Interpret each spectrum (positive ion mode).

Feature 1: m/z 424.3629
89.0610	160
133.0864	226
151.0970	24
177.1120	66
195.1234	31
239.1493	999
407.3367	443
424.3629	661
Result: Likely Laureth-5, CCCCCCCCCCCCOCCOCCOCCOCCOCCO or a close isomer (C22H46O6, [M+NH4]+). Likely class: Organooxygen compounds. Confidence 0.78. Elutes at 109 s.
Fragment ions: 239.1493 = C10H23O6+; 407.3367 = C22H47O6+ (NH3 lost); 424.3629 = C22H50NO6+ precursor
Structure candidates for C22H46O6 [M+NH4]+, most likely first: 0.78 Laureth-5, CCCCCCCCCCCCOCCOCCOCCOCCOCCO; 0.04 CCCCCCCCCCC(C)OCCOCCOCCOCCOCCO; 0.18 something else

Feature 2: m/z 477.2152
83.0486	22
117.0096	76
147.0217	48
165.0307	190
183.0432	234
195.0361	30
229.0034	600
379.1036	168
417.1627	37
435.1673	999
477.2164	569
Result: Ion formula probably C22H39O7P2+. Likely class: Benzene and substituted derivatives. Confidence 0.74. Elutes at 110 s.
Fragment ions: 165.0307 = C5H10O4P+; 435.1673 = C19H33O7P2+ (C3H6 lost); 477.2164 = C22H39O7P2+ precursor

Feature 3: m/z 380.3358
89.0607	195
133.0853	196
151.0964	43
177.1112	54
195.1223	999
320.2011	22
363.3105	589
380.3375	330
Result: Likely 3,6,9,12-Tetraoxatetracosan-1-ol, CCCCCCCCCCCCOCCOCCOCCOCCO or a close isomer (C20H42O5, [M+NH4]+). Likely class: Organooxygen compounds. Confidence 0.79. Elutes at 111 s.
Fragment ions: 151.0964 = C6H15O4+; 195.1223 = C8H19O5+; 363.3105 = C20H43O5+ (NH3 lost); 380.3375 = C20H46NO5+ precursor
Structure candidates for C20H42O5 [M+NH4]+, most likely first: 0.79 3,6,9,12-Tetraoxatetracosan-1-ol, CCCCCCCCCCCCOCCOCCOCCOCCO; 0.04 2-[2-[2-[2-(3-methylundecoxy)ethoxy]ethoxy]ethoxy]ethanol, CCCCCCCCC(C)CCOCCOCCOCCOCCO; 0.17 something else

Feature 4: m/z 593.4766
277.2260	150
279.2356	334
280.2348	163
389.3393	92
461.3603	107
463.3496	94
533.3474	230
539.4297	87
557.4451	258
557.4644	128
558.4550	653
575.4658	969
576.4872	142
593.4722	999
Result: Composition C36H65O6+; not identified further. A better scan would help confirm this. Elutes at 112 s.

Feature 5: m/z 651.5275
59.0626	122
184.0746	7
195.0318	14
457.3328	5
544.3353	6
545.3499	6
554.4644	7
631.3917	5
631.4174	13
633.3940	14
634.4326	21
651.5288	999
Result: Composition C38H71N2O6+; not identified further. Another ion of the same compound would help confirm this. Elutes at 113 s.

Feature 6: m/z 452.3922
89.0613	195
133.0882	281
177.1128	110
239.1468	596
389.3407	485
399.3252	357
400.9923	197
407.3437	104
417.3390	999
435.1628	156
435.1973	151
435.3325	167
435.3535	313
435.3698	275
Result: Ion formula probably C24H54NO6+. Elutes at 114 s.

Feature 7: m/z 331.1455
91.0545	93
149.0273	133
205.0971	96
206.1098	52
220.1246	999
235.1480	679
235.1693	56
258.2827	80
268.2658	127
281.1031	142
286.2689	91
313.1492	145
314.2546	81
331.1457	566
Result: Ranked ion formulas (unconfirmed): C18H23N2O2S+ 0.15. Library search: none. Elutes at 119 s.

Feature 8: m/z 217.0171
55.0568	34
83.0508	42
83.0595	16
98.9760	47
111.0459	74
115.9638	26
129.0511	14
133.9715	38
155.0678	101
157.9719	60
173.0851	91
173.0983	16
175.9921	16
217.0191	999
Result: By mass alone: 111.0459 C6H7O2+, 83.0508 C5H7O+. No confident formula. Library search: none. Elutes at 121 s.

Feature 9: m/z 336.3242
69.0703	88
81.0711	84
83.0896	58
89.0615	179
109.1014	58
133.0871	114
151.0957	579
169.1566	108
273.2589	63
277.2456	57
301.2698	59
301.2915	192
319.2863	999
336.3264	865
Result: Ion formula probably C22H42NO+. Elutes at 121 s.

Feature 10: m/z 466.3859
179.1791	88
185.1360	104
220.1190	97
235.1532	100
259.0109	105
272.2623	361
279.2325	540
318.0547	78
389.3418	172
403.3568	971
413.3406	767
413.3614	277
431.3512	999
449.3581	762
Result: Tentatively the lipid FA 28:4;O2 (C28H48O4, [M+NH4]+). Confidence 0.57. Elutes at 122 s.
Fragment ions: 179.1791 = C13H23+; 279.2325 = C18H31O2+; 389.3418 = C26H45O2+ (C2H7NO2 lost); 403.3568 = C27H47O2+ (CH5NO2 lost); 413.3406 = C28H45O2+ (2 H2O + NH3 lost); 413.3614 = C25H49O4+ (C3H3N lost); 431.3512 = C28H47O3+ (H2O + NH3 lost)

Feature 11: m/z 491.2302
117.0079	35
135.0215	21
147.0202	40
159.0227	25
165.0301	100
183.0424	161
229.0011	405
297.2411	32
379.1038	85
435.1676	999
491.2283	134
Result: Ion formula probably C23H41O7P2+. Likely class: Benzene and substituted derivatives. Confidence 0.59. Elutes at 122 s.
Fragment ions: 165.0301 = C5H10O4P+; 229.0011 = C5H11O6P2+; 435.1676 = C19H33O7P2+ (C4H8 lost); 491.2283 = C23H41O7P2+ precursor

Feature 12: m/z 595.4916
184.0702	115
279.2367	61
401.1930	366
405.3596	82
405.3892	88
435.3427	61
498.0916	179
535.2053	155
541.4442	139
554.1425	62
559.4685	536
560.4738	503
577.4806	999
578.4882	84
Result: Likely formula C36H66O6 ([M+H]+, ion C36H67O6+). Confidence 0.82. Elutes at 123 s.
Fragment ions: 405.3596 = C23H49O5+; 541.4442 = C32H61O6+ (C4H6 lost); 559.4685 = C36H63O4+ (2 H2O lost); 577.4806 = C36H65O5+ (H2O lost)
Structure candidates for C36H66O6 [M+H]+, most likely first: 0.05 CCCCCCC(O)CC=CCCCCCCC(C(=O)O)C(=CCC(O)CCCCCC)CCCCCCCC(=O)O; 0.04 CCCCCCC(O)CC=CCCCCCCC(C(=O)O)C(=CCCCCCCCCO)CCCCCCCC(=O)O; 0.91 something else

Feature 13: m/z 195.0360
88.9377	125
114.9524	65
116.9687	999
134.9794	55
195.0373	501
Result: Reads as inorganic or metal-containing ion. Confidence 0.80. Elutes at 124 s.

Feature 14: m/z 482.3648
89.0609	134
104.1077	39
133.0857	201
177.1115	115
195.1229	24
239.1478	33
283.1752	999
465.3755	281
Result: Ion formula probably C24H52NO8+. The call may need more than this one scan. Confidence 0.74. Elutes at 124 s.
Fragment ions: 89.0609 = C4H9O2+; 133.0857 = C6H13O3+; 177.1115 = C8H17O4+; 283.1752 = C12H27O7+
Structure candidates for C24H48O8 [M+NH4]+, most likely first: 0.10 3,6,9,12,15,18-Hexaoxatriacontanoic acid, CCCCCCCCCCCCOCCOCCOCCOCCOCCOCC(=O)O; 0.05 CCCCCCCCCCCCOC(=O)COCCOCCOCCOCCOCCO (in silico); 0.85 something else

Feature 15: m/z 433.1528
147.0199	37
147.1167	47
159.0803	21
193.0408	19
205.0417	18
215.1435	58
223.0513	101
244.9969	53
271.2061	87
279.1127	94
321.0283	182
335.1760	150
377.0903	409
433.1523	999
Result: Precursor loses C4H8 to 377.0903, H3PO4 to 335.1760. Ranked ion formulas (unconfirmed): C20H25N4O5S+ 0.11. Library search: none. Elutes at 129 s.

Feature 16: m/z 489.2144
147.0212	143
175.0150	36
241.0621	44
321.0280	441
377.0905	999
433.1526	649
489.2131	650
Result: Ion formula probably C23H39O7P2+. Another ion of the same compound would help confirm this. Confidence 0.79. Elutes at 130 s.
Fragment ions: 147.0212 = C5H8O3P+; 241.0621 = C11H14O4P+; 321.0280 = C11H15O7P2+; 377.0905 = C15H23O7P2+; 433.1526 = C19H31O7P2+ (C4H8 lost); 489.2131 = C23H39O7P2+ precursor

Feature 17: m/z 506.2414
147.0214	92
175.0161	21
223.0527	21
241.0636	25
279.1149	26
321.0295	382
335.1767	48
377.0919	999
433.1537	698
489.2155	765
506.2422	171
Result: Likely formula C23H38O7P2 ([M+NH4]+, ion C23H42NO7P2+). Confidence 0.81. Elutes at 130 s.
Fragment ions: 147.0214 = C5H8O3P+; 321.0295 = C11H15O7P2+; 377.0919 = C15H23O7P2+; 433.1537 = C19H31O7P2+ (C4H11N lost); 489.2155 = C23H39O7P2+ (NH3 lost); 506.2422 = C23H42NO7P2+ precursor
Structure candidates for C23H38O7P2 [M+NH4]+, most likely first: 0.18 CC(C)(C)c1cc(C(C)(C)C)c(OP2OCC3(CO2)COP(=O)(O)OC3)c(C(C)(C)C)c1 (in silico); 0.82 something else

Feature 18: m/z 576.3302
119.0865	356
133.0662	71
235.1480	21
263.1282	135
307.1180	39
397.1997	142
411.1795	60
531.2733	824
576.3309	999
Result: Precursor loses C2H7N to 531.2733. By mass alone: 119.0865 C9H11+. Ranked ion formulas (unconfirmed): C35H46NO6+ 0.14. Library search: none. Elutes at 130 s.

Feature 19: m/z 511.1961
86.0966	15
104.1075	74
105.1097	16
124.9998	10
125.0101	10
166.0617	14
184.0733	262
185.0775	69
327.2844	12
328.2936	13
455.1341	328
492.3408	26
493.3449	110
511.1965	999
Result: Precursor loses C4H8 to 455.1341. By mass alone: 104.1075 C5H14NO+. Often a marker: 104.1075 (choline); isomers are possible. No confident formula. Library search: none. Elutes at 131 s.

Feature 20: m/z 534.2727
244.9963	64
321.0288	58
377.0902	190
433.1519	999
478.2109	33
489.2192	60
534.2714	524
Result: Ranked ion formulas (unconfirmed): C29H41KN3O4+ 0.53. The first would be C29H41N3O4 as [M+K]+. Under C29H41KN3O4+: assigned ions: 489.2192 C27H34KN2O4+, 433.1519 C23H26KN2O4+, 377.0902 C19H18KN2O4+, 321.0288 C15H10KN2O4+, 244.9963 C9H6KN2O4+. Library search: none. Elutes at 132 s.

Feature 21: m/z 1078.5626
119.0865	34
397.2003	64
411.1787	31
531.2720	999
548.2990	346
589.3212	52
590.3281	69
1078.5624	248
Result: Ion formula probably C66H80NO12+. Another ion of the same compound would help confirm this. Some main peaks are unassigned, so the spectrum may be mixed. Elutes at 133 s.

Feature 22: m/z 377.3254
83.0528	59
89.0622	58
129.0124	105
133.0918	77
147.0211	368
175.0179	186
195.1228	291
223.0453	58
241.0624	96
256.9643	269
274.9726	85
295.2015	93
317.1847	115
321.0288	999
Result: Ion formula probably C21H45O5+. Elutes at 134 s.

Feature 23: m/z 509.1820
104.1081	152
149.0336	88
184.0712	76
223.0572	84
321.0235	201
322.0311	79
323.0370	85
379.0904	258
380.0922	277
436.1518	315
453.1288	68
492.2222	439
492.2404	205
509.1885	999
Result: By mass alone: 104.1081 C5H14NO+. Often a marker: 104.1081 (choline); isomers are possible. No confident formula. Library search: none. Elutes at 135 s.

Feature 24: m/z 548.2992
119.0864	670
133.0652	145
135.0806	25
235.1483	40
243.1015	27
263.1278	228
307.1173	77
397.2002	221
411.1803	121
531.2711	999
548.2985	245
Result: Likely formula C33H38O6 ([M+NH4]+, ion C33H42NO6+). Confidence 0.90. Elutes at 135 s.
Fragment ions: 119.0864 = C9H11+; 133.0652 = C9H9O+; 235.1483 = C18H19+; 263.1278 = C15H19O4+; 307.1173 = C16H19O6+; 397.2002 = C24H29O5+; 411.1803 = C24H27O6+; 531.2711 = C33H39O6+ (NH3 lost); 548.2985 = C33H42NO6+ precursor

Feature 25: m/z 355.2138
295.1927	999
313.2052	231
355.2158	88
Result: Precursor loses C2H2O to 313.2052, C2H4O2 to 295.1927. Ranked ion formulas (unconfirmed): C20H27N4O2+ 0.08. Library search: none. Elutes at 136 s.

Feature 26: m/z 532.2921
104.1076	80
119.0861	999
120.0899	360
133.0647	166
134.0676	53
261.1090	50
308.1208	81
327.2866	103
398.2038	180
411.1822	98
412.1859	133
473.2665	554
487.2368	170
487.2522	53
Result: Precursor loses C2H7N to 487.2368. By mass alone: 104.1076 C5H14NO+. No confident formula. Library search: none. Elutes at 137 s.

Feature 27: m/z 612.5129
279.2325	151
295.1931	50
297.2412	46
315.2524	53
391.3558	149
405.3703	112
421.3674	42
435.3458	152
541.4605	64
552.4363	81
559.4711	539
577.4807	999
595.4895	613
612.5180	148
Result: Likely formula C36H66O6 ([M+NH4]+, ion C36H70NO6+). Confidence 0.86. Elutes at 137 s.
Fragment ions: 279.2325 = C18H31O2+; 295.1931 = C17H27O4+; 297.2412 = C18H33O3+; 315.2524 = C18H35O4+; 391.3558 = C26H47O2+; 405.3703 = C27H49O2+; 421.3674 = C27H49O3+; 541.4605 = C36H61O3+ (H9NO3 lost); 559.4711 = C36H63O4+ (2 H2O + NH3 lost); 577.4807 = C36H65O5+ (H2O + NH3 lost); 595.4895 = C36H67O6+ (NH3 lost); 612.5180 = C36H70NO6+ precursor

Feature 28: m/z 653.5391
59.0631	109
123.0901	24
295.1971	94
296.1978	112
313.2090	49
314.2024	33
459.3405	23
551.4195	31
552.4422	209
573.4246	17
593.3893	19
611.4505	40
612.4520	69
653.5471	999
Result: Ion formula probably C38H73N2O6+. Another ion of the same compound would help confirm this. Confidence 0.80. Elutes at 138 s.
Fragment ions: 459.3405 = C24H47N2O6+; 653.5471 = C38H73N2O6+ precursor

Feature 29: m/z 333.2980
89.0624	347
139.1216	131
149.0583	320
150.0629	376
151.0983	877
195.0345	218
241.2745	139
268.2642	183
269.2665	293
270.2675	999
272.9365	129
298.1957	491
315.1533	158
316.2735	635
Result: Ion formula probably C19H41O4+. A better scan would help confirm this. Elutes at 142 s.

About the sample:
Species: Homo sapiens
Treatment: aromatase inhibitor therapy
Clinical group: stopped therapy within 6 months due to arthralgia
Material: serum
Time: 3 months
Method: positive mode
Project: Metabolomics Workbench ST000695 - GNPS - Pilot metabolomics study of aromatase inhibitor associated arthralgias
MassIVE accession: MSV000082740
